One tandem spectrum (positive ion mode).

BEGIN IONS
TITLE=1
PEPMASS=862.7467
95.085 319 C7H11+
545.456 489 C35H61O4+
547.471 967 C35H63O4+
549.487 329 C35H65O4+
563.466 863 C35H63O5+
573.486 463 C37H65O4+
575.502 857 C37H67O4+
589.482 999 C37H65O5+
591.497 586 C37H67O5+
617.513 284 C39H69O5+
END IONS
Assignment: C53H100NO7+; most likely C53H96O7 as [M+NH4]+. No structure assigned. (p = 0.96). tR 636 s. CE 35.

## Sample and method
Organism or sample type: Homo sapiens
MS platform: Obitrap ID-X Tribrid
Sample: decomposition stage: Fresh; clinical group: deceased body donor; method: reversed-phase C18, positive ESI, lipidomics; material: tibial bone; time: 2-10 days (fresh, pre-placement)
Dataset: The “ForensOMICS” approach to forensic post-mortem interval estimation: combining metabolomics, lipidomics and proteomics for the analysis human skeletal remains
